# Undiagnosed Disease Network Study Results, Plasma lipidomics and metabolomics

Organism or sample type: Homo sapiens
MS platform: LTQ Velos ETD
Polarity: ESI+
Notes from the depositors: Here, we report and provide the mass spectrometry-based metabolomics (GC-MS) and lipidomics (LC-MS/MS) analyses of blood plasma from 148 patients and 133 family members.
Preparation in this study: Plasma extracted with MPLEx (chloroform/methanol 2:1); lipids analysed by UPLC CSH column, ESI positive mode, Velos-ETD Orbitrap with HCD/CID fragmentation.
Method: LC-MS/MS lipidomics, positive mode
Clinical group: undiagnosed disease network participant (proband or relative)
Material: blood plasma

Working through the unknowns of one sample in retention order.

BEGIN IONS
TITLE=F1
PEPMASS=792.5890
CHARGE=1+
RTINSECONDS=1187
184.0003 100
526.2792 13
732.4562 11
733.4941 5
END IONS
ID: Probably PC 38:4, C46H84NO8P, as [M+H-H2O]+. Confidence 0.75.
Peak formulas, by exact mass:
  184.0003 C3H7NO6P+

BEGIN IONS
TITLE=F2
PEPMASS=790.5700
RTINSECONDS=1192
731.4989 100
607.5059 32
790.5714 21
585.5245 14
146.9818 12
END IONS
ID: Ion C44H82NNaO7P+, likely [M+Na]+ of C44H82NO7P; structure open. Likely class: Glycerophospholipids. Confidence 0.77.
Peak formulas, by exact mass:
  790.5714 C44H82NNaO7P+ (precursor)
  731.4989 C41H73NaO7P+ (loss of C3H9N)
  585.5245 C39H69O3+
  146.9818 C2H5NaO4P+

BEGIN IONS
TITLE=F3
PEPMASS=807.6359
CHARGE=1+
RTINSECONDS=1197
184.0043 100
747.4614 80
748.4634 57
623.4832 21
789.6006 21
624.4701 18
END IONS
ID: Ion formula probably C47H88N2O6P+. This scan alone may not settle the call.

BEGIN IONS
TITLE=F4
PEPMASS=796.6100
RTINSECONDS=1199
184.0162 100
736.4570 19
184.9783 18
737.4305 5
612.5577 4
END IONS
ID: Tentatively the lipid PC 38:3 (C46H86NO8P, [M+H-H2O]+). The selected precursor is its M+2 isotope peak. Confidence 0.52.

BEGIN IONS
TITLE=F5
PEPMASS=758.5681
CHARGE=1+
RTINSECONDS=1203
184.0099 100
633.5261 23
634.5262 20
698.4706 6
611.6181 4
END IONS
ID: Ion formula probably C42H81NO8P+. This scan alone may not settle the call.

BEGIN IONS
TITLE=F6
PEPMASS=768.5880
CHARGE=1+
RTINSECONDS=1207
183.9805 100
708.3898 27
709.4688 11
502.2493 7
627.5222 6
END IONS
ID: Ion formula probably C44H83NO7P+.

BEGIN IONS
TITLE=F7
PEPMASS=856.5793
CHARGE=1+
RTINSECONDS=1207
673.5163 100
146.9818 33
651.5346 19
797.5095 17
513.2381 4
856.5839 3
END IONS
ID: Tentatively the lipid PC 40:6 (C48H84NO8P, [M+Na]+). Confidence 0.61.
Peak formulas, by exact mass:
  856.5839 C48H84NNaO8P+ (precursor)
  797.5095 C45H75NaO8P+ (loss of C3H9N)
  651.5346 C43H71O4+
  513.2381 C27H39NaO6P+
  146.9818 C2H5NaO4P+

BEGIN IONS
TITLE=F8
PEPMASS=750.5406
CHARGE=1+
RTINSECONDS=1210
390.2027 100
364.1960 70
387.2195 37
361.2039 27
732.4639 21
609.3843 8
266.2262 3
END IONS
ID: Tentatively the lipid PE 38:4 (C43H78NO8P, [M+H-H2O]+). Confidence 0.60.
Peak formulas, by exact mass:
  390.2027 C18H33NO6P+
  387.2195 C26H29NO2+•
  361.2039 C24H27NO2+•

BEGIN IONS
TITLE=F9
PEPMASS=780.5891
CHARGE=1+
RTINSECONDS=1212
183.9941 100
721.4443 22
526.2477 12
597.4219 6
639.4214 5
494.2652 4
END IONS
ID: Probably PE 40:3, C45H84NO8P, as [M+H-H2O]+. Confidence 0.72.

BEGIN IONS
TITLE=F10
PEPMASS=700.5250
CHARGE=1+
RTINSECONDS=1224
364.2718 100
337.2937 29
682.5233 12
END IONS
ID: Ion formula probably C39H75NO7P+.

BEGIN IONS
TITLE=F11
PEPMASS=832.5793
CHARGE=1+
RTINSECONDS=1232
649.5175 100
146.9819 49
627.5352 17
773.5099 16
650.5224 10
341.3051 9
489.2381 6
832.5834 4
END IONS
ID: Tentatively the lipid PC 38:4 (C46H84NO8P, [M+Na]+). Confidence 0.50.
Peak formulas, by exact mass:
  832.5834 C46H84NNaO8P+ (precursor)
  773.5099 C43H75NaO8P+ (loss of C3H9N)
  627.5352 C41H71O4+
  489.2381 C25H39NaO6P+
  341.3051 C21H41O3+
  146.9819 C2H5NaO4P+

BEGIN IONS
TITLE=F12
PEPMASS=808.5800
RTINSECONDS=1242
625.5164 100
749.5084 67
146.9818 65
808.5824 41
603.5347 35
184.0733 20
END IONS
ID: Ion formula probably C44H84NNaO8P+. Likely class: Glycerophospholipids. Confidence 0.64.
Peak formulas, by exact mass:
  808.5824 C44H84NNaO8P+ (precursor)
  749.5084 C41H75NaO8P+ (loss of C3H9N)
  603.5347 C39H71O4+
  146.9818 C2H5NaO4P+

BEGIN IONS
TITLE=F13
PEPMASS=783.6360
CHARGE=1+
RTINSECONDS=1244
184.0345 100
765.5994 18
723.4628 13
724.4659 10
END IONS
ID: Ion formula probably C45H88N2O6P+. This scan alone may not settle the call. Much of the strong signal is not assigned to this ion.

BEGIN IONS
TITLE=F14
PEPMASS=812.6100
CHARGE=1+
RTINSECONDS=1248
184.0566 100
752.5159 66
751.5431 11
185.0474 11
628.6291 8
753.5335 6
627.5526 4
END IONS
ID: Ion formula probably C44H88NNaO8P+. This scan alone may not settle the call.

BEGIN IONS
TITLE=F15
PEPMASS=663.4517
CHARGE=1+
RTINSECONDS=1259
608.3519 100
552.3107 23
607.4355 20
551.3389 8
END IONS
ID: The ion is C42H64O4P+. This scan alone may not settle the call. Much of the strong signal is not assigned to this ion.

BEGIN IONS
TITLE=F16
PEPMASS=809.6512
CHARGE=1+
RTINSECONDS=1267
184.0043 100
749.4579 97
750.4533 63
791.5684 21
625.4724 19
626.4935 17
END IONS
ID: Ion formula probably C47H90N2O6P+. This scan alone may not settle the call. Much of the strong signal is not assigned to this ion.

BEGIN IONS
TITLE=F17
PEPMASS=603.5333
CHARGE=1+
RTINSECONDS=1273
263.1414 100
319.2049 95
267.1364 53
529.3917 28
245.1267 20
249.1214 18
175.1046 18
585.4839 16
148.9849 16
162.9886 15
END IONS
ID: Ion formula probably C39H71O4+.

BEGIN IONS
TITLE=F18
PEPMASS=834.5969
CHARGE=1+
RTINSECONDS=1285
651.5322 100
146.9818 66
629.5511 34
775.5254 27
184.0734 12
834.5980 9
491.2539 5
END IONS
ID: Ion formula probably C46H86NNaO8P+. Likely class: Glycerophospholipids. Confidence 0.59.
Peak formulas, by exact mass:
  834.5980 C46H86NNaO8P+ (precursor)
  775.5254 C43H77NaO8P+ (loss of C3H9N)
  629.5511 C41H73O4+
  491.2539 C25H41NaO6P+
  146.9818 C2H5NaO4P+

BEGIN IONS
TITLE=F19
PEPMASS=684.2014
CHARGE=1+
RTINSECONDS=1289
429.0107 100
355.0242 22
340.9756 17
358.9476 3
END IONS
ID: Likely siloxane background ion. This scan alone may not settle the call. Confidence 0.93.

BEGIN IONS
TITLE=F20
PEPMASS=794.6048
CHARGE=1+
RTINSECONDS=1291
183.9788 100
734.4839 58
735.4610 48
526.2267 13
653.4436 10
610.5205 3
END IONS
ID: Ion C46H85NO7P+, likely [M+H-H2O]+ of C46H86NO8P; structure open. Much of the strong signal is not assigned to this ion.

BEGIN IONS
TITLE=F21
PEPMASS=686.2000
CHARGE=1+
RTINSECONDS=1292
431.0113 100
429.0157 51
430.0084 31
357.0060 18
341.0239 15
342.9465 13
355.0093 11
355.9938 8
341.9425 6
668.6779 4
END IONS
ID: Likely siloxane background ion. This scan alone may not settle the call. Confidence 0.93.

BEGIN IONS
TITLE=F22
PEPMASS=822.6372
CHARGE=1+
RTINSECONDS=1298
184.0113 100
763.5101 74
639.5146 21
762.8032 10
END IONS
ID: Ion formula probably C48H89NO7P+. This scan alone may not settle the call.

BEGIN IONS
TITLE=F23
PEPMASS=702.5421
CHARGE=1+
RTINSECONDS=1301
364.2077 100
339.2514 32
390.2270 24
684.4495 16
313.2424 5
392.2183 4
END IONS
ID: The ion is C39H77NO7P+. This scan alone may not settle the call.

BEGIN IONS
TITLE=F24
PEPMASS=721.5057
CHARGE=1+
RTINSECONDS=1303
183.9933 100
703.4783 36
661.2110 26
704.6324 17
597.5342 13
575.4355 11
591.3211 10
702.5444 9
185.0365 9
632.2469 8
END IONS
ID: Ion formula probably C38H73O12+. This scan alone may not settle the call. Much of the strong signal is not assigned to this ion.

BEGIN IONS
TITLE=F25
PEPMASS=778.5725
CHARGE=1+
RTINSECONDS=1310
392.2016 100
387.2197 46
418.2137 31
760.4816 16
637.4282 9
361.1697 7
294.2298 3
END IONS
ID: The ion is C45H81NO7P+. This scan alone may not settle the call.

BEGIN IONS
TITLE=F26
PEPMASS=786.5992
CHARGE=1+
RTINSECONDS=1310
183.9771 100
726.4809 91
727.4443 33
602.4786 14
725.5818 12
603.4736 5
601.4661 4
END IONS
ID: Ion formula probably C44H85NO8P+.

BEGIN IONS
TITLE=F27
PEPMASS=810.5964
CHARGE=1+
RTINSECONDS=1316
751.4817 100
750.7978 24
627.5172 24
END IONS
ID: The ion is C44H86NNaO8P+. This scan alone may not settle the call. Much of the strong signal is not assigned to this ion.

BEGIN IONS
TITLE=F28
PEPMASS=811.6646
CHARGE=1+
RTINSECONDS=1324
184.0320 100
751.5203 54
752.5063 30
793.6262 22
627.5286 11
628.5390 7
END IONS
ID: Ion formula probably C47H92N2O6P+. This scan alone may not settle the call.

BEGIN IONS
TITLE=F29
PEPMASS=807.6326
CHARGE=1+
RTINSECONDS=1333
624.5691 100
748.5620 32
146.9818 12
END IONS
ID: Tentatively the lipid SM 40:2;O2 (C45H89N2O6P, [M+Na]+). Confidence 0.51.
Peak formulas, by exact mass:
  748.5620 C42H80NNaO6P+ (loss of C3H9N)
  146.9818 C2H5NaO4P+

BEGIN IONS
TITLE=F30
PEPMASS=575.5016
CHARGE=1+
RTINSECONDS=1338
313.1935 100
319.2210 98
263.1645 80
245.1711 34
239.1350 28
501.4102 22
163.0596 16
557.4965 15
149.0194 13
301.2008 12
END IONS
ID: Ion formula probably C37H67O4+. Much of the strong signal is not assigned to this ion.
